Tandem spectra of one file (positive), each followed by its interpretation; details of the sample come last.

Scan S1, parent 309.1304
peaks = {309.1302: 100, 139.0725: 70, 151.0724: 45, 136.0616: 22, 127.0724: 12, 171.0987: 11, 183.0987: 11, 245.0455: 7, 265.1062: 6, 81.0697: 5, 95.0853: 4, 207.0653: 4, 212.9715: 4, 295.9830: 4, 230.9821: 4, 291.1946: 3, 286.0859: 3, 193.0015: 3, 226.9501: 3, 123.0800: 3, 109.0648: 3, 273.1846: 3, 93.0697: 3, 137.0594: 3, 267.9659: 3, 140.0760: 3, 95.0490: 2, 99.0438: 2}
C12H17N6O4+; most likely C12H16N6O4 as [M+H]+. No structure assigned. This scan alone may not settle the call. (p = 0.71). Retention time: 21 s.
Candidates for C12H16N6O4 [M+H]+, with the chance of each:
NECA, CCNC(=O)C1OC(n2cnc3c(N)ncnc32)C(O)C1O, p=22%
other, p=78%
Assigned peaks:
m/z 81.0697 C6H9+
m/z 93.0697 C7H9+
m/z 95.0853 C7H11+
m/z 109.0648 C7H9O+
m/z 123.0800 C8H11O+
m/z 136.0616 C5H6N5+
m/z 137.0594 C8H9O2+
m/z 183.0987 C6H11N6O+
m/z 309.1302 C12H17N6O4+ (precursor)

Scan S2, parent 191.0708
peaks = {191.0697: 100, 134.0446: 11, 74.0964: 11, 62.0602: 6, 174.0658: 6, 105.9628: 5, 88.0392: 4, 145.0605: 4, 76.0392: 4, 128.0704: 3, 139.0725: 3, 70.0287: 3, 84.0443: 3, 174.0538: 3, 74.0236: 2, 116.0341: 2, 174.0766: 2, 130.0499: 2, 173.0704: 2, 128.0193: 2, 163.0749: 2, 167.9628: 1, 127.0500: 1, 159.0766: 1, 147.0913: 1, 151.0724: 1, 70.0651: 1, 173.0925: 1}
Losses from the precursor: CO to 163.0749. Low-mass fragments fit 128.0704 C6H10NO2+, 84.0443 C4H6NO+, 74.0964 C4H12N+, 70.0651 C4H8N+, 70.0287 C3H4NO+, 62.0602 C2H8NO+. Often a marker: 84.0443 (glutamate or glutamine fragment); isomers are possible. Retention time: 15 s.

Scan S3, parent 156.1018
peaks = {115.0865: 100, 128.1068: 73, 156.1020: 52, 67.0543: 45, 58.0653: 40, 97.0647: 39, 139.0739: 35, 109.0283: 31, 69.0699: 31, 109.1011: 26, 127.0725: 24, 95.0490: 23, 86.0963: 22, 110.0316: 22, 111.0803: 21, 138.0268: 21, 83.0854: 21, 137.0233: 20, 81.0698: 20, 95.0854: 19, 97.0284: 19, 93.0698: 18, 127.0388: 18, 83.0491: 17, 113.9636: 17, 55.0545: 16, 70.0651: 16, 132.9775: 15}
The ion is C8H14NO2+. (p = 1.00). Retention time: 23 s.
Candidates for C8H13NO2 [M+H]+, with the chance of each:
Bemegride, CCC1(C)CC(=O)NC(=O)C1, p=23%
other, p=77%
Assigned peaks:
m/z 55.0545 C4H7+
m/z 58.0653 C3H8N+
m/z 67.0543 C5H7+
m/z 69.0699 C5H9+
m/z 70.0651 C4H8N+
m/z 81.0698 C6H9+
m/z 83.0491 C5H7O+
m/z 83.0854 C6H11+
m/z 86.0963 C5H12N+
m/z 93.0698 C7H9+
m/z 95.0490 C6H7O+
m/z 95.0854 C7H11+
m/z 97.0284 C5H5O2+
m/z 97.0647 C6H9O+
m/z 111.0803 C7H11O+
m/z 128.1068 C7H14NO+
m/z 156.1020 C8H14NO2+ (precursor)

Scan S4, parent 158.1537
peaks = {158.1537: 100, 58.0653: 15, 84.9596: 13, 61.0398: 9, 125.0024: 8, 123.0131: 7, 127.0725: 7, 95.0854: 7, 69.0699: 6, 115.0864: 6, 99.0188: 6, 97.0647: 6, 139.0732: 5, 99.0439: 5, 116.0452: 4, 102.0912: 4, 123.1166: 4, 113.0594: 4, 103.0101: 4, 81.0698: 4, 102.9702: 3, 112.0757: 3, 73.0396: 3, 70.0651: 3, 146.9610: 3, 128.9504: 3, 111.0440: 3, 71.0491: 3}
The ion is C9H20NO+. Retention time: 20 s.

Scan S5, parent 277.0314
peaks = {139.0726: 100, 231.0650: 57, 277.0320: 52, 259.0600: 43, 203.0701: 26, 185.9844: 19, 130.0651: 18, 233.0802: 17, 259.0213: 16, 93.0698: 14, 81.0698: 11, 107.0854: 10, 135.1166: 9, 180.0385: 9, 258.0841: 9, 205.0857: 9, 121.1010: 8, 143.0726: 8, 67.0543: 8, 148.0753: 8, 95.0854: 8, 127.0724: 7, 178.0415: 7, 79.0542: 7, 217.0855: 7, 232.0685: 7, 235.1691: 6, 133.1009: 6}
Losses from the precursor: H2O to 259.0213. Low-mass fragments fit 93.0698 C7H9+, 79.0542 C6H7+, 67.0543 C5H7+. Retention time: 24 s.

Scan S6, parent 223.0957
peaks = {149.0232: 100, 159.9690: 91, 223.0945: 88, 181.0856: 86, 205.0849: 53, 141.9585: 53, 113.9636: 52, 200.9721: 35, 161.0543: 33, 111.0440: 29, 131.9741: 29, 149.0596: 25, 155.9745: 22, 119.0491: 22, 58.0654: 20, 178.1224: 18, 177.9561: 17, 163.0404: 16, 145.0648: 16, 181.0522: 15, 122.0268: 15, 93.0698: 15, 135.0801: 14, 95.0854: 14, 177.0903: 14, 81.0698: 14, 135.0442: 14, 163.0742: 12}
Losses from the precursor: H2O to 205.0849, C2H2O to 181.0856, CH2O2 to 177.0903, C2H4O2 to 163.0742. Low-mass fragments fit 135.0801 C9H11O+, 111.0440 C6H7O2+, 95.0854 C7H11+, 93.0698 C7H9+, 81.0698 C6H9+, 58.0654 C3H8N+. Retention time: 24 s.

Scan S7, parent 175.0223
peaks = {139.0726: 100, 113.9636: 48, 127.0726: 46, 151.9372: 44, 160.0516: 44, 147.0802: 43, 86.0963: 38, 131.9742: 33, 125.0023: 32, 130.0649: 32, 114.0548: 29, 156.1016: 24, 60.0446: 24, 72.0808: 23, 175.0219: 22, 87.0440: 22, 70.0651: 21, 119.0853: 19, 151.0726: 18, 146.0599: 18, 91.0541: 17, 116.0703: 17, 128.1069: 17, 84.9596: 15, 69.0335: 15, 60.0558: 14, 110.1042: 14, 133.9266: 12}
Best ion formula, uncertain: C5H4N4NaO2+. Another ion of the same compound would help confirm this. Much of the strong signal is not assigned to this ion. Retention time: 21 s.

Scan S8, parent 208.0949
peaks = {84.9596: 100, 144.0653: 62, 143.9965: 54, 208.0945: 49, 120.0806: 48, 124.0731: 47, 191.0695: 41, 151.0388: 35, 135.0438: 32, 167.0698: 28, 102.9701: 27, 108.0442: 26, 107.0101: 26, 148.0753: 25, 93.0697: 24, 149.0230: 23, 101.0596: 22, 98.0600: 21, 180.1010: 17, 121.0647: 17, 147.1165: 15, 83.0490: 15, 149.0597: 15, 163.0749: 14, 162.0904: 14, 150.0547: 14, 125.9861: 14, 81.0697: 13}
Best ion formula, uncertain: C9H15NNaO3+. The call may need more than this one scan. (p = 0.77). Retention time: 20 s.
Assigned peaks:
m/z 81.0697 C6H9+
m/z 83.0490 C5H7O+
m/z 93.0697 C7H9+
m/z 98.0600 C5H8NO+
m/z 101.0596 C5H9O2+
m/z 107.0101 C4H4NaO2+
m/z 108.0442 C6H6NO+
m/z 120.0806 C8H10N+
m/z 121.0647 C8H9O+
m/z 124.0731 C5H11NNaO+
m/z 135.0438 C8H7O2+
m/z 144.0653 C6H10NO3+
m/z 148.0753 C9H10NO+
m/z 149.0597 C9H9O2+
m/z 167.0698 C9H11O3+
m/z 208.0945 C9H15NNaO3+ (precursor)

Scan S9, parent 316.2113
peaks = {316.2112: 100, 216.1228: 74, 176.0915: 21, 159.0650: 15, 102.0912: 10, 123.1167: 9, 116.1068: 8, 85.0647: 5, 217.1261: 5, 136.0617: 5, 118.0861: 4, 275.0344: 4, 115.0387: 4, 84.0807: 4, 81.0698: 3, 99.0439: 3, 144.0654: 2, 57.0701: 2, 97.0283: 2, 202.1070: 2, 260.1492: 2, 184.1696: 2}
[M+H]+ of C16H29NO5; best candidate, uncertain: COC(=O)CCC(=O)OCCN1C(C)(C)CC(O)CC1(C)C. (p = 0.64). Retention time: 16 s.
Candidates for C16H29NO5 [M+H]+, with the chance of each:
COC(=O)CCC(=O)OCCN1C(C)(C)CC(O)CC1(C)C, p=64%
C=C(CC(=O)OC)OOCCN1C(C)(C)CC(O)CC1(C)C, p=6%
COC(=O)CCC(=O)OCCN1C(C)(C)CCC(O)C1(C)C, p=3%
other, p=27%
Assigned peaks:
m/z 81.0698 C6H9+
m/z 84.0807 C5H10N+
m/z 85.0647 C5H9O+
m/z 102.0912 C5H12NO+
m/z 115.0387 C5H7O3+
m/z 116.1068 C6H14NO+
m/z 118.0861 C5H12NO2+
m/z 123.1167 C9H15+
m/z 159.0650 C7H11O4+
m/z 176.0915 C7H14NO4+
m/z 216.1228 C10H18NO4+
m/z 316.2112 C16H30NO5+ (precursor)

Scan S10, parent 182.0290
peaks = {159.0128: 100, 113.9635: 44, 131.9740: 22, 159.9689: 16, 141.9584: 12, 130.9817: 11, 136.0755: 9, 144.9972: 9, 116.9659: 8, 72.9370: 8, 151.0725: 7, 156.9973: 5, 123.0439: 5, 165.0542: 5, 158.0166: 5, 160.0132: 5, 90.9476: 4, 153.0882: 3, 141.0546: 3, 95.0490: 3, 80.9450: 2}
No confident match or formula. Retention time: 19 s.

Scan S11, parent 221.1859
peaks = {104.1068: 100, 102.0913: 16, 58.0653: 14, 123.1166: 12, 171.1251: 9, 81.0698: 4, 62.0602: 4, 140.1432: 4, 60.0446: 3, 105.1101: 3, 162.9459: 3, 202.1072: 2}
Low-mass fragments fit 104.1068 C5H14NO+, 102.0913 C5H12NO+, 58.0653 C3H8N+. Often a marker: 104.1068 (choline); isomers are possible. Candidate ion formulas, none certain: C10H25N2O3+, score 0.48. Retention time: 15 s.

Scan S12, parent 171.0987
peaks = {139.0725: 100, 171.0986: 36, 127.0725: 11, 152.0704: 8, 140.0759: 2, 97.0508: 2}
Likely 2-N-(methoxymethyl)-1,3,5-triazine-2,4,6-triamine, COCNc1nc(N)nc(N)n1 (C5H10N6O, [M+H]+). Class: Triazines. (p = 0.73). Retention time: 18 s.
Candidates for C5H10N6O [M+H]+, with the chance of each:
2-N-(methoxymethyl)-1,3,5-triazine-2,4,6-triamine, COCNc1nc(N)nc(N)n1, p=73%
other, p=27%

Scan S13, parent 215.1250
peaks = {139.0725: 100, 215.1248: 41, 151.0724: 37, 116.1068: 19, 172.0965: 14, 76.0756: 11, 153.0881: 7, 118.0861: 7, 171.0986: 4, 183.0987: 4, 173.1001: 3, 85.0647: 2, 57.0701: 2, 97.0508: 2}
[M+H]+ of C7H14N6O2; best candidate, uncertain: 2-N,4-N-bis(methoxymethyl)-1,3,5-triazine-2,4,6-triamine, COCNc1nc(N)nc(NCOC)n1. (p = 0.67). Retention time: 17 s.
Candidates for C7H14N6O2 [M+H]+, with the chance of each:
2-N,4-N-bis(methoxymethyl)-1,3,5-triazine-2,4,6-triamine, COCNc1nc(N)nc(NCOC)n1, p=67%
2-N,2-N-bis(methoxymethyl)-1,3,5-triazine-2,4,6-triamine, COCN(COC)c1nc(N)nc(N)n1, p=10%
other, p=23%
Assigned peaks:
m/z 76.0756 C3H10NO+
m/z 183.0987 C6H11N6O+
m/z 215.1248 C7H15N6O2+ (precursor)

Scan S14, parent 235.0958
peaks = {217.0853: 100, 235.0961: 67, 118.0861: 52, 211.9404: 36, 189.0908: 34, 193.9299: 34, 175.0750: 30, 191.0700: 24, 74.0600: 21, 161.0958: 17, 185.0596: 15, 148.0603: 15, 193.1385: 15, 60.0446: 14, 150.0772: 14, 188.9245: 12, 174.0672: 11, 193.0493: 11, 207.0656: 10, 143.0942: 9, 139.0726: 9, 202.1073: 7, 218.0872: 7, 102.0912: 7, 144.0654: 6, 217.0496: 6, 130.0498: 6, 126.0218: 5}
C13H15O4+; most likely C13H14O4 as [M+H]+. No structure assigned. (p = 0.83). Retention time: 16 s.
Assigned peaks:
m/z 161.0958 C11H13O+
m/z 174.0672 C11H10O2+•
m/z 175.0750 C11H11O2+
m/z 185.0596 C12H9O2+
m/z 189.0908 C12H13O2+
m/z 191.0700 C11H11O3+
m/z 193.0493 C10H9O4+
m/z 207.0656 C11H11O4+
m/z 217.0853 C13H13O3+
m/z 235.0961 C13H15O4+ (precursor)

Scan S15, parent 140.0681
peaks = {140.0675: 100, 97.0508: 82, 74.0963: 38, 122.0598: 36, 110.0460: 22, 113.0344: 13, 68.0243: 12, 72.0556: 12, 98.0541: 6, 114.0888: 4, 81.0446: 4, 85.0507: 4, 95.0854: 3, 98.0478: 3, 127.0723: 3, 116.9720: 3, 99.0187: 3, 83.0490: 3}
The ion is C5H11NNaO2+. Another ion of the same compound would help confirm this. Retention time: 15 s.

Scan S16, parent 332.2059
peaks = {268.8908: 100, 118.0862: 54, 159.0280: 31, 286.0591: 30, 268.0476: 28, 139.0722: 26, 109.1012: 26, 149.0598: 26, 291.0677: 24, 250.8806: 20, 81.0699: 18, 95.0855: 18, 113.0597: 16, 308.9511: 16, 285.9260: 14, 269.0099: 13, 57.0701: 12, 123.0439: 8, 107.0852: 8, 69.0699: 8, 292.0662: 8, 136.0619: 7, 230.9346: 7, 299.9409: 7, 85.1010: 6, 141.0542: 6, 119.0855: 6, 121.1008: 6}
Best ion formula, uncertain: C16H30NO6+. This scan alone may not settle the call. Much of the strong signal is not assigned to this ion. Retention time: 19 s.

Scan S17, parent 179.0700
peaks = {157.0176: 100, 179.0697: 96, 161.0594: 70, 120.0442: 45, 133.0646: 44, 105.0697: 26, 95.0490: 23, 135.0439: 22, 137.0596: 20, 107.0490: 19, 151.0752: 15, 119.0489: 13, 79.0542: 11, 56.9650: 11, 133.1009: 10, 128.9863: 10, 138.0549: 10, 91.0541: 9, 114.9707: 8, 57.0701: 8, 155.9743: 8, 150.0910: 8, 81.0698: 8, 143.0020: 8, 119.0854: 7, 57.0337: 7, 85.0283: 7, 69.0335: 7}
C10H11O3+; most likely C10H10O3 as [M+H]+. No structure assigned. (p = 0.86). Retention time: 19 s.
Assigned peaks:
m/z 57.0337 C3H5O+
m/z 69.0335 C4H5O+
m/z 79.0542 C6H7+
m/z 81.0698 C6H9+
m/z 85.0283 C4H5O2+
m/z 91.0541 C7H7+
m/z 95.0490 C6H7O+
m/z 105.0697 C8H9+
m/z 107.0490 C7H7O+
m/z 119.0489 C8H7O+
m/z 133.0646 C9H9O+
m/z 135.0439 C8H7O2+
m/z 137.0596 C8H9O2+
m/z 151.0752 C9H11O2+
m/z 161.0594 C10H9O2+
m/z 179.0697 C10H11O3+ (precursor)

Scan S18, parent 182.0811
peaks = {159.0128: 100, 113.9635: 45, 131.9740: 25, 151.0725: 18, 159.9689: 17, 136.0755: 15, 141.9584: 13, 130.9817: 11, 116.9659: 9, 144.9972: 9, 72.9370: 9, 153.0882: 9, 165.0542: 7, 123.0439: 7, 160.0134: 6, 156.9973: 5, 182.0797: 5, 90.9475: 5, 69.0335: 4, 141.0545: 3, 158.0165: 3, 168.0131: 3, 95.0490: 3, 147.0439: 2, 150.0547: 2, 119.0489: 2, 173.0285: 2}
The ion is C9H12NO3+. Much of the strong signal is not assigned to this ion. Retention time: 18 s.

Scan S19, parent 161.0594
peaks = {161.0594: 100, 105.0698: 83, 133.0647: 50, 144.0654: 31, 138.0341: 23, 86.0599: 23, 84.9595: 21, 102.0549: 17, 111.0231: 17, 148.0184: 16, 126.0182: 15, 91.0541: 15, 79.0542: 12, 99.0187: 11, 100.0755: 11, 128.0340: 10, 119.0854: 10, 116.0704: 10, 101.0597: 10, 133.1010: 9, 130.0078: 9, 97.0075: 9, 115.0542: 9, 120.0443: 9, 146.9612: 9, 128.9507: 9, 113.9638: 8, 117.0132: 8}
The ion is C10H9O2+. Possibly formed in the source. Retention time: 21 s.

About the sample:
Species: Alternaria
MS platform: Q Exactive
Run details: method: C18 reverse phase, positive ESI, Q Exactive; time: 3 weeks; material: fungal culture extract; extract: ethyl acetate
Data set: Chemical and Genetic Fungal Diversity
Keywords: LCMS, ALTERNARIA
